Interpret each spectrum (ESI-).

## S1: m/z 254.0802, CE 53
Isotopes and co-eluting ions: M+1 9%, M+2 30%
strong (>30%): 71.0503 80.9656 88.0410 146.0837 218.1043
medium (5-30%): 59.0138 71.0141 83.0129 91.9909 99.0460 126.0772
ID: [M+Cl]- of C9H17NO5, probably pantothenic acid, CC(C)(CO)C(O)C(=O)NCCC(=O)O. Confidence 0.86. Retention time: 1.7 min.
Annotated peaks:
  m/z 59.0138 C2H3O2- acetate or sugar cross-ring ion
  m/z 71.0141 C3H3O2-
  m/z 71.0503 C4H7O- from *C(C)(C)CO
  m/z 88.0410 C3H6NO2-
  m/z 91.9909 C2H3ClNO-
  m/z 99.0460 C5H7O2-
  m/z 218.1043 C9H16NO5-
Chance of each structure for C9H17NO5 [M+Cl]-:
  pantothenic acid, CC(C)(CO)C(O)C(=O)NCCC(=O)O, p=86%
  not listed, p=14%

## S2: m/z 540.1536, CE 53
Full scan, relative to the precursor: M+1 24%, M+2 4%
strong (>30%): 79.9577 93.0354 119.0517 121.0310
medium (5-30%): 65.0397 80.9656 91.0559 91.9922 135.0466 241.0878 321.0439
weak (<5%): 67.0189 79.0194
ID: By mass alone: 91.0559 C7H7-, 65.0397 C5H5-. No formula scored well. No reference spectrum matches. Retention time: 1.7 min.

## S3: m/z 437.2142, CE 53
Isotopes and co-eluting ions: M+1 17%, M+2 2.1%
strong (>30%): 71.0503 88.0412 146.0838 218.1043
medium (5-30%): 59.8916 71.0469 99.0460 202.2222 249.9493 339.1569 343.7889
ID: Ion formula probably C18H33N2O10-. Confidence 0.81. Retention time: 1.7 min.
Annotated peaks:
  m/z 71.0503 C4H7O-
  m/z 88.0412 C3H6NO2-
  m/z 99.0460 C5H7O2-
  m/z 218.1043 C9H16NO5-
  m/z 339.1569 C16H23N2O6-

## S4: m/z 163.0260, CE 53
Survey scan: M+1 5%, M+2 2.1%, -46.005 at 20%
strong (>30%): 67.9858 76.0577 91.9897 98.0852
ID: Ion formula probably C6H3N4O2-. Retention time: 1.7 min.

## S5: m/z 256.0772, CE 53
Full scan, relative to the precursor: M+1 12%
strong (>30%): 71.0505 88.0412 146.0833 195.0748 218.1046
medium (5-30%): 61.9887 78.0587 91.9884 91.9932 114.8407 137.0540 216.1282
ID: The ion is C9H17ClNO5-. Class: Organooxygen compounds. What was isolated is the M+2 isotope of that ion. Confidence 0.95. Retention time: 1.7 min.

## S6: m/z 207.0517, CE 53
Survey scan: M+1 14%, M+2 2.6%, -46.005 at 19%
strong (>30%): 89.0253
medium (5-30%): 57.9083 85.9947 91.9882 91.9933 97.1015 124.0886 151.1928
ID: Ion formula probably C7H11O7-. This scan alone may not settle the call. Confidence 0.82. Retention time: 1.7 min.
Annotated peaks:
  m/z 89.0253 C3H5O3-

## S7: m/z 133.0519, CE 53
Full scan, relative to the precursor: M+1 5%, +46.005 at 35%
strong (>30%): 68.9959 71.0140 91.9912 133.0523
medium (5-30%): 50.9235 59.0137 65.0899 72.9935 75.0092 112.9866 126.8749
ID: By mass alone: 75.0092 C2H3O3-, 72.9935 C2HO3-, 71.0140 C3H3O2-, 59.0137 C2H3O2-. No formula scored well. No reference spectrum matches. Retention time: 1.8 min.

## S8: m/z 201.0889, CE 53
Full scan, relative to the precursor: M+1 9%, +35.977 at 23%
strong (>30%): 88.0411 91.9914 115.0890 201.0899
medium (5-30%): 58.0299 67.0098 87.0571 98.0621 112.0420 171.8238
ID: Likely 2-[[(2S)-2-acetamidopropanoyl]amino]propanoic acid, CC(=O)NC(C)C(=O)NC(C)C(=O)O or a close isomer (C8H14N2O4, [M-H]-). Class: Carboxylic acids and derivatives. Confidence 0.72. Retention time: 1.8 min.
Annotated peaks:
  m/z 58.0299 C2H4NO-
  m/z 87.0571 C3H7N2O-
  m/z 88.0411 C3H6NO2-
  m/z 98.0621 C5H8NO-
  m/z 201.0899 precursor
Chance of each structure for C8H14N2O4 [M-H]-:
  2-[[(2S)-2-acetamidopropanoyl]amino]propanoic acid, CC(=O)NC(C)C(=O)NC(C)C(=O)O, p=72%
  not listed, p=28%

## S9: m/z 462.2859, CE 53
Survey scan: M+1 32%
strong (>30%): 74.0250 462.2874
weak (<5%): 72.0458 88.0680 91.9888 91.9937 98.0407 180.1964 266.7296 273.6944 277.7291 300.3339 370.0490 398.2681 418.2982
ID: Ion formula probably C26H40NO6-. This scan alone may not settle the call. Confidence 0.84. Retention time: 1.8 min.
Annotated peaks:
  m/z 74.0250 C2H4NO2-
  m/z 462.2874 precursor
Chance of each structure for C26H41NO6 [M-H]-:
  7-oxo-glycodeoxycholate, CC(CCC(=O)NCC(=O)O)C1CCC2C3C(=O)CC4CC(O)CCC4(C)C3CC(O)C12C, p=26%
  not listed, p=74%

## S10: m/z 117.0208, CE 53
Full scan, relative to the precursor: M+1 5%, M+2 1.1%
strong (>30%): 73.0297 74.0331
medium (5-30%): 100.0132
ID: Likely inorganic or metal-containing ion. This scan alone may not settle the call. Confidence 0.78. Retention time: 1.9 min.

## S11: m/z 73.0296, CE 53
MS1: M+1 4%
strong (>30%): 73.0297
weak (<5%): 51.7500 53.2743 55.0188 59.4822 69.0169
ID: Ion formula probably C3H5O2-. This scan alone may not settle the call. Retention time: 1.9 min.

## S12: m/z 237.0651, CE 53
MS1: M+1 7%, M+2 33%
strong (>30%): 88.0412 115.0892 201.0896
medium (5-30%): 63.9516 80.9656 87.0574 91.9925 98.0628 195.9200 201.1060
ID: The ion is C8H14ClN2O4-. This scan alone may not settle the call. Retention time: 1.9 min.

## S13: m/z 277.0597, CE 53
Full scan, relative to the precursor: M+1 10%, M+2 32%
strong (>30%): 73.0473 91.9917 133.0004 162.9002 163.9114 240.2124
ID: Tentatively Thymidine, Cc1cn(C2CC(O)C(CO)O2)c(=O)[nH]c1=O (C10H14N2O5, [M+Cl]-). Much of the strong signal is not assigned to this ion. Retention time: 1.9 min.

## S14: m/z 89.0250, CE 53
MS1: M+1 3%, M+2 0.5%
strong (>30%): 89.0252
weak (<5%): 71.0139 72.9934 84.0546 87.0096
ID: Ion C3H5O3-, likely [M-H]- of C3H6O3; structure open. Confidence 0.84. Retention time: 1.9 min.
Annotated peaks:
  m/z 71.0139 C3H3O2-
  m/z 72.9934 C2HO3-
  m/z 89.0252 precursor
Chance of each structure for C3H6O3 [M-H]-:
  Lactic acid, CC(O)C(=O)O, p=24%
  1,1-dihydroxypropan-2-one, CC(=O)C(O)O, p=8%
  Dihydroxyacetone, O=C(CO)CO, p=6%
  prop-2-ene-1,1,2-triol, C=C(O)C(O)O, p=5%
  3,3-dihydroxypropanal, O=CCC(O)O, p=4%
  not listed, p=53%

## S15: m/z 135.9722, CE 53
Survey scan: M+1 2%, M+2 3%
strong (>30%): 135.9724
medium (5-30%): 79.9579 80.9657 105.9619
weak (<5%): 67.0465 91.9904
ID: Likely inorganic or metal-containing ion. This scan alone may not settle the call. Confidence 0.78. Retention time: 1.9 min.

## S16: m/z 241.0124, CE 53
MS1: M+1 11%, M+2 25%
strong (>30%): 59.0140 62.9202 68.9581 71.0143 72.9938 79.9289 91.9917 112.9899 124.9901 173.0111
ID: Ion formula probably C7H10ClO7-. Another ion of the same compound would help confirm this. Retention time: 1.9 min.

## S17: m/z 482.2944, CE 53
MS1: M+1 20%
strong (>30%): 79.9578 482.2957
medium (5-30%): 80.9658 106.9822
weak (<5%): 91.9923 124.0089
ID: Likely Taurolithocholic acid, CC(CCC(=O)NCCS(=O)(=O)O)C1CCC2C3CCC4CC(O)CCC4(C)C3CCC12C or a close isomer (C26H45NO5S, [M-H]-). Class: Steroids and steroid derivatives. Confidence 0.88. Retention time: 1.9 min.
Annotated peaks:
  m/z 80.9658 HO3S-
  m/z 482.2957 precursor
Chance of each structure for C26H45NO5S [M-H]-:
  CC(CCC(=O)O)C1CCC2C3CCC4CC(NCCS(=O)(=O)O)CCC4(C)C3CCC12C, p=16%
  CC(CCC(=O)NCCS(=O)(=O)O)C1CCC2C3C(O)CC4CCCCC4(C)C3CCC12C, p=12%
  Taurolithocholic acid, CC(CCC(=O)NCCS(=O)(=O)O)C1CCC2C3CCC4CC(O)CCC4(C)C3CCC12C, p=5%
  not listed, p=67%

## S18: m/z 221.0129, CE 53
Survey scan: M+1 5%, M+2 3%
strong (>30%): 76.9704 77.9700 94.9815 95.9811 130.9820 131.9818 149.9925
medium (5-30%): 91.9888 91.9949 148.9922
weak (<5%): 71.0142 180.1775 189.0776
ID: Likely inorganic or metal-containing ion. Confidence 0.80. Retention time: 2.0 min.

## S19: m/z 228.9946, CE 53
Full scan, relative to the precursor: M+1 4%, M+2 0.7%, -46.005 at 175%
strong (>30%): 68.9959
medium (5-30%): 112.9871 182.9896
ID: Ion formula probably C4H3F6O4-. Confidence 0.84. Retention time: 2.0 min.
Annotated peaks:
  m/z 68.9959 CF3-
  m/z 182.9896 C3HF6O2-

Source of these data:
Organism or sample type: Mus musculus
Mass spectrometer: Thermo Q Exactive Orbitrap
This injection: treatment: vehicle (saline); material: duodenum intestinal content; time: 4 h after injection; sample source: Intestinal content; chromatography: HILIC; Merck SeQuant ZIC-HILIC (150 x 2.1 mm, 5 µm)
Data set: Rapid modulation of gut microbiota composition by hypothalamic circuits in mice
